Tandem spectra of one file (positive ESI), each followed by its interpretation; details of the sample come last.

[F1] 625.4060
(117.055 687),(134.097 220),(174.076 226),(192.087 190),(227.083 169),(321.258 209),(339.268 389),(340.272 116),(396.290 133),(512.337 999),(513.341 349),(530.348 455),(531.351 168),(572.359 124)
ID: Peaks explained: 530.348 C31H48NO6+, 512.337 C31H46NO5+, 339.268 C24H35O+, 174.076 C7H12NO4+, 134.097 C9H12N+, 117.055 C5H9O3+. Best ion formula, uncertain: C33H57N2O9+. RT 759 s.

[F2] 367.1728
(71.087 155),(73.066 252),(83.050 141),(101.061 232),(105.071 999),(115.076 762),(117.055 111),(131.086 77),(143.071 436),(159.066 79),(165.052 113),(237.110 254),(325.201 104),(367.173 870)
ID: Likely formula C17H28O7 ([M+Na]+, ion C17H28NaO7+). Another ion of the same compound would help confirm this. RT 759 s.

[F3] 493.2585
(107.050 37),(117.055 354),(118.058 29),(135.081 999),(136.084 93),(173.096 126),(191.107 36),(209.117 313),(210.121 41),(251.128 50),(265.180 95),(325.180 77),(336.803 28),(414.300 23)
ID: Assigned ions: 209.117 C12H17O3+, 173.096 C12H13O+, 135.081 C9H11O+, 117.055 C5H9O3+. Likely formula C30H36O6 ([M+H]+, ion C30H37O6+). RT 762 s.
Possible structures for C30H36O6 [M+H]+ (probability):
18% C=C(C)c1ccc(OCC(O)COc2ccc(C(C)(C)c3ccc(OCC(O)CO)cc3)cc2)cc1 (in silico)
82% none of these

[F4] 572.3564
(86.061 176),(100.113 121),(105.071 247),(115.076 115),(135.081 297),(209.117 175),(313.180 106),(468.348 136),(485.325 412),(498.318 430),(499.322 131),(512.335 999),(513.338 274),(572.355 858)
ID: Losses from the precursor: C2H4O2 to 512.335. By mass alone: 135.081 C9H11O+, 105.071 C8H9+, 86.061 C4H8NO+. RT 761 s.

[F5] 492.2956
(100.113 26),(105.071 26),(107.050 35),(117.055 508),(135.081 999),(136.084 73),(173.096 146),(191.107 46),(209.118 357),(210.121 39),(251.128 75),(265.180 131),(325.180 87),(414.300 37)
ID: By mass alone: 135.081 C9H11O+, 117.055 C5H9O3+. RT 762 s.

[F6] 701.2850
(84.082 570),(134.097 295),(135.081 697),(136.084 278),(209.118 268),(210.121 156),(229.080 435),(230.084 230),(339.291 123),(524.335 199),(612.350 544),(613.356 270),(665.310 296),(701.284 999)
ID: Losses from the precursor: HCl to 665.310. By mass alone: 135.081 C9H11O+, 134.097 C9H12N+, 84.082 C5H10N+. Possible markers: 84.082 (lysine or pipecolate immonium). RT 762 s.

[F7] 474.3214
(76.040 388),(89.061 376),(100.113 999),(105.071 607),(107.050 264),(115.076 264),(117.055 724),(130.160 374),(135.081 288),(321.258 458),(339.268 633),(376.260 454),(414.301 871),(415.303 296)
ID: Losses from the precursor: C2H4O2 to 414.301. Fragments: 414.301 C26H40NO3+, 100.113 C6H14N+. Best ion formula, uncertain: C28H44NO5+. RT 760 s.

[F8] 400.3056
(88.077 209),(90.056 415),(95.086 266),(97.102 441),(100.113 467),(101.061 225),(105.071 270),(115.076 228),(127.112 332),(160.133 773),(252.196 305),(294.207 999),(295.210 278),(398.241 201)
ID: Tentative formulas, best first: C22H42NO5+ (82% of fragment height). Assuming C22H42NO5+: main product ions: 160.133 C8H18NO2+, 100.113 C6H14N+. RT 759 s.

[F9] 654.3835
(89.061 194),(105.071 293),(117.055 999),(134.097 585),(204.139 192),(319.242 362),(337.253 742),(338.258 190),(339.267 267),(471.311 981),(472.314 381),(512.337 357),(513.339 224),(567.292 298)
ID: By mass alone: 134.097 C9H12N+, 117.055 C5H9O3+, 105.071 C8H9+. RT 758 s.

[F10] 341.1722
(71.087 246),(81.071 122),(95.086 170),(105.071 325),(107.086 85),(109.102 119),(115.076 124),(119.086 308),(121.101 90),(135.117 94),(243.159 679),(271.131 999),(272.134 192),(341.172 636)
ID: Fragments: 271.131 C15H20NaO3+, 243.159 C13H23O4+. Likely formula C19H26O4 ([M+Na]+, ion C19H26NaO4+). RT 759 s.

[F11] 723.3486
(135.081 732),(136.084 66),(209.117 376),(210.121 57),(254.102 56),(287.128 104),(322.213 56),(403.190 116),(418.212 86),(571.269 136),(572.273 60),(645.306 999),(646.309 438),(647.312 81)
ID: Losses from the precursor: C6H6 to 645.306. By mass alone: 135.081 C9H11O+. Tentative formulas, best first: C39H51N2O11+ (97% of fragment height). RT 760 s.

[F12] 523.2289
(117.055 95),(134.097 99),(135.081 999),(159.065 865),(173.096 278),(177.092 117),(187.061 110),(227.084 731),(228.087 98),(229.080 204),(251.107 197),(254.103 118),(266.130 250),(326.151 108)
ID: By mass alone: 135.081 C9H11O+, 134.097 C9H12N+, 117.055 C5H9O3+. Tentative formulas, best first: C26H39N2O5S2+ (97% of fragment height). RT 763 s.

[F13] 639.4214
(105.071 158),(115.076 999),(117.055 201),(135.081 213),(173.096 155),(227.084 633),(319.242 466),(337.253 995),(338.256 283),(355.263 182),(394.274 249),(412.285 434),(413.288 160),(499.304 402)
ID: By mass alone: 135.081 C9H11O+, 117.055 C5H9O3+, 115.076 C6H11O2+. RT 759 s.

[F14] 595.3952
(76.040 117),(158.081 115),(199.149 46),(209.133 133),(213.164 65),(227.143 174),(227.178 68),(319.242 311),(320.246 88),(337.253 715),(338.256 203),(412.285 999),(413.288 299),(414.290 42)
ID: Assigned ions: 319.242 C24H31+, 227.143 C16H19O+. Best ion formula, uncertain: C32H55N2O8+. Likely class: Steroids and steroid derivatives. RT 761 s.

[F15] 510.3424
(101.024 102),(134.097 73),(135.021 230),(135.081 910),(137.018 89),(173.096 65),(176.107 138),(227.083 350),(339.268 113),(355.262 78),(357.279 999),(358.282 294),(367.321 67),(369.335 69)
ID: Main product ions: 357.279 C24H37O2+, 135.081 C9H11O+. [M+NH4]+ of C28H44O7; probably CC(CCC(=O)O)C1CCC2C3C(O)CC4CC(OC(=O)CCC(=O)O)CCC4(C)C3CCC12C or a near isomer. RT 762 s.
Possible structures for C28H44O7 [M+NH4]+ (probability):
25% CC(CCC(=O)O)C1CCC2C3C(O)CC4CC(OC(=O)CCC(=O)O)CCC4(C)C3CCC12C
8% CC(CCC(=O)O)C1CCC2C3CCC4CC(OC(=O)CCC(=O)O)CCC4(C)C3CC(O)C12C
67% none of these

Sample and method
Organism or sample type: Fusarium fujikuroi
Instrument: Q Exactive
Treatment: unconditioned medium control
Material: culture extract
Medium: high-nitrogen ICI medium (60 mM NH4NO3)
Dataset: Fusarium
Tags: Co-Culture 10% ICI 100% ICI
Accession: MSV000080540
